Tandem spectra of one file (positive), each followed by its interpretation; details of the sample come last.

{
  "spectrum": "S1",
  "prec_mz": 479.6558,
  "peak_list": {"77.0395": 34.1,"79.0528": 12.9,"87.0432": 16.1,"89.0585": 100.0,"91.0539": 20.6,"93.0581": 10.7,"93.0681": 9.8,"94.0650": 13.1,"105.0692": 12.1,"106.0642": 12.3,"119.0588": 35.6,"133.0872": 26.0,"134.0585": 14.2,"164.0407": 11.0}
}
Fragments with one fitting formula: 94.0650 C6H8N+, 91.0539 C7H7+. Often a marker: 91.0539 (benzyl or tropylium); isomers are possible. RT 4.4 min.

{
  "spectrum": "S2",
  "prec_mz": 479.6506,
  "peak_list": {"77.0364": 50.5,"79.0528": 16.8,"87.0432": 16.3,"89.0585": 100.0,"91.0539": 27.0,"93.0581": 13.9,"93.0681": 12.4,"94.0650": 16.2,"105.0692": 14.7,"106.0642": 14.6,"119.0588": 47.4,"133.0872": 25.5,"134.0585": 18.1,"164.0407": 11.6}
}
Fragments with one fitting formula: 94.0650 C6H8N+, 91.0539 C7H7+. Often a marker: 91.0539 (benzyl or tropylium); isomers are possible. RT 4.4 min.

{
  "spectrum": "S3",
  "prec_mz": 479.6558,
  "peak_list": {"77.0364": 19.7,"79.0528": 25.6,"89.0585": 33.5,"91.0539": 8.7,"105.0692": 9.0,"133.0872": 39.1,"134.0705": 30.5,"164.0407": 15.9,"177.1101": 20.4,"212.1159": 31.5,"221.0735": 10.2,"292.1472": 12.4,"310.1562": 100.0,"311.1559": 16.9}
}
Fragments with one fitting formula: 91.0539 C7H7+. RT 4.5 min.

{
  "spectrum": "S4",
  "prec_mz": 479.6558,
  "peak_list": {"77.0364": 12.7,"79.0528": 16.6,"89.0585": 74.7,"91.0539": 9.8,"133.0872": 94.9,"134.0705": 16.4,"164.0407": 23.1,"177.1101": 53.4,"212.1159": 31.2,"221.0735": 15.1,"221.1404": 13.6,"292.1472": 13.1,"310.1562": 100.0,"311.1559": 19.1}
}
Fragments with one fitting formula: 91.0539 C7H7+. RT 4.4 min.

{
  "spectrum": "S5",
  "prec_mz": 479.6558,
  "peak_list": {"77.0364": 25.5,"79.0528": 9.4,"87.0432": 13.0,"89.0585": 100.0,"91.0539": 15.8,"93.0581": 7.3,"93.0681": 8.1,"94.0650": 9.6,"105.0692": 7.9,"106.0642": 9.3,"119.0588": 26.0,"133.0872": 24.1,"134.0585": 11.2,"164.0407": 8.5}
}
Fragments with one fitting formula: 94.0650 C6H8N+, 91.0539 C7H7+. Often a marker: 91.0539 (benzyl or tropylium); isomers are possible. RT 4.4 min.

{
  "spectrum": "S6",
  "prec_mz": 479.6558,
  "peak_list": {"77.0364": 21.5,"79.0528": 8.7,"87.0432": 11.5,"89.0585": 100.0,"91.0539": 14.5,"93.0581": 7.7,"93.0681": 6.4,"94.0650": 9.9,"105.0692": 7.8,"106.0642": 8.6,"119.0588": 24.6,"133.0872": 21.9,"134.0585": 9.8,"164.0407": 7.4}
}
Fragments with one fitting formula: 94.0650 C6H8N+, 91.0539 C7H7+. RT 4.4 min.

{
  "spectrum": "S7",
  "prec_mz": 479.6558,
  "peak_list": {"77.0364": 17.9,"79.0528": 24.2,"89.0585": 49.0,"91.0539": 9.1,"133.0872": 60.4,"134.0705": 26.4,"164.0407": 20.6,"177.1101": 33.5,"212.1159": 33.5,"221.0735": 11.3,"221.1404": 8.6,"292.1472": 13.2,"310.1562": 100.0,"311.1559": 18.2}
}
Fragments with one fitting formula: 91.0539 C7H7+. RT 4.4 min.

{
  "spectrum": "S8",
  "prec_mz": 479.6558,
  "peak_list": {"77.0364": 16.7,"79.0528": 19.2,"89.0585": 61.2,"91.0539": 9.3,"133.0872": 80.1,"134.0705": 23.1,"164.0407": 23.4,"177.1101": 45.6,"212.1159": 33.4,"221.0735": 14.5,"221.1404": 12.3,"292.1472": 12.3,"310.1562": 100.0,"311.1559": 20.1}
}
Fragments with one fitting formula: 91.0539 C7H7+. RT 4.4 min.

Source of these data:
Source given for the study: Water
Material: river water passive sampler extract
Method: in-house method, reversed-phase LC-HRMS
